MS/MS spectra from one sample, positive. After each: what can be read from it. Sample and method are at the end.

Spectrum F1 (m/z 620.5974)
# top (> 50 %)
364.3558 [C24H46NO+]
# high (20–50 %)
365.3599
# mid (5–20 %)
207.2042,265.1755,283.2809,334.9735,337.3417,389.0456,560.5244,573.3620,584.2261,599.5023,617.4240,617.5994,620.5941 [precursor]
What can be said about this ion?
Tentatively the lipid Cer 40:2;O2 (C40H77NO3, [M+H]+). Eluted at 700 s.

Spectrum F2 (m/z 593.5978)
# top (> 50 %)
310.3116 [C20H40NO+]
# high (20–50 %)
309.3251 [C20H41N2+],311.3177,327.3317
# mid (5–20 %)
312.3314,338.3481,453.0683,511.9668,553.9746,590.4280,591.3625,591.5631
# low (≤ 5 %)
310.3849,328.3511
Annotation?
C38H77N2O2+; most likely C38H76N2O2 as [M+H]+. No structure assigned. This scan alone may not settle the call. Eluted at 691 s.
Chance of each structure for C38H76N2O2 [M+H]+: 0.35 CCCCCCCCCCCCCCCCCC(=O)NCCNC(=O)CCCCCCCCCCCCCCCCC | 0.04 CC(C)CCCCCCCCCCCCCCC(=O)NCCNC(=O)CCCCCCCCCCCCCCC(C)C | 0.61 other

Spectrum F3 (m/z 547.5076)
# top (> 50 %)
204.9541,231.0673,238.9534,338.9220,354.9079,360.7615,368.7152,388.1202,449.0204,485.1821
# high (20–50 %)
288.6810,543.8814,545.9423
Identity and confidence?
Reads as inorganic or metal-containing ion. Eluted at 767 s.

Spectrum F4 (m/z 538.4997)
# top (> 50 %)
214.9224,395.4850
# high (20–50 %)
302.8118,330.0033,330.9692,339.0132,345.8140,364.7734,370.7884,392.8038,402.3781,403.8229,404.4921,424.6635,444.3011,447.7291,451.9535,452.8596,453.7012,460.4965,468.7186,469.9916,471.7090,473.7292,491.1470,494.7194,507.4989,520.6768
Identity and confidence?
Reads as inorganic or metal-containing ion. Eluted at 738 s.

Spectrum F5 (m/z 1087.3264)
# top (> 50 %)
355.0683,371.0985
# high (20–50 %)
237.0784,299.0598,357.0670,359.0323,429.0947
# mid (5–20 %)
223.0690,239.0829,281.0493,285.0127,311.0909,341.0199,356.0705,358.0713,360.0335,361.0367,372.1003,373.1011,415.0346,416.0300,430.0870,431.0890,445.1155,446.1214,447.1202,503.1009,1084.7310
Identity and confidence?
Reads as siloxane background ion. Eluted at 684 s.

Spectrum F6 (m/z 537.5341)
# top (> 50 %)
282.2789 [C18H36NO+]
# high (20–50 %)
283.2812
# mid (5–20 %)
281.2929,299.3101
# low (≤ 5 %)
284.2902,310.3095
Identity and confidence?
C34H69N2O2+; most likely C34H68N2O2 as [M+H]+. No structure assigned. This scan alone may not settle the call. Eluted at 683 s.
Chance of each structure for C34H68N2O2 [M+H]+: 0.45 N-[2-(hexadecanoylamino)ethyl]hexadecanamide, CCCCCCCCCCCCCCCC(=O)NCCNC(=O)CCCCCCCCCCCCCCC | 0.55 other

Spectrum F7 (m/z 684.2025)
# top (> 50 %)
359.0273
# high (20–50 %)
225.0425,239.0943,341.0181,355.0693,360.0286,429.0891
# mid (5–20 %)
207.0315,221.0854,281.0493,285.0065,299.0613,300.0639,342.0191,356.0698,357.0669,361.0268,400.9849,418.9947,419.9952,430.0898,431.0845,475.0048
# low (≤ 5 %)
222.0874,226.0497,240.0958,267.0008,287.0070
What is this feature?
Reads as siloxane background ion. Eluted at 707 s.

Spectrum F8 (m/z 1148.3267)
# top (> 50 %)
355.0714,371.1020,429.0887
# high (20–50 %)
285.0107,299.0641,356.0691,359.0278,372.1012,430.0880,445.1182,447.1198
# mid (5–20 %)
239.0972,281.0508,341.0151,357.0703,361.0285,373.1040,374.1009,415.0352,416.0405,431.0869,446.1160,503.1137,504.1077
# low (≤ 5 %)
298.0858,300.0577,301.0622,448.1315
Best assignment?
Reads as siloxane background ion. Eluted at 696 s.

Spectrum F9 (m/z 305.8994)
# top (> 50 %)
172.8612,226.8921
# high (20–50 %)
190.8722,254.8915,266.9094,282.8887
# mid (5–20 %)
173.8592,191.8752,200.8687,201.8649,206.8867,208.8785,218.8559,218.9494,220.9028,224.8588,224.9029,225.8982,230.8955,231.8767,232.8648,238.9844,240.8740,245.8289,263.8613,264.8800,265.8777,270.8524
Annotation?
Reads as inorganic or metal-containing ion. Eluted at 739 s.

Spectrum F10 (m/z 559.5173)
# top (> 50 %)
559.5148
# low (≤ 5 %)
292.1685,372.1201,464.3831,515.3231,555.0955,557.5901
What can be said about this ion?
Composition C34H68N2NaO2+; not identified further. Another ion of the same compound would help confirm this. Eluted at 683 s.

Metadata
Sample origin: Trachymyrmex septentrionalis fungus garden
Acquired on: maXis
Method: C18 reversed phase, ESI, maXis Q-TOF
Extract: dichloromethane/methanol
Material: fungus garden
Title: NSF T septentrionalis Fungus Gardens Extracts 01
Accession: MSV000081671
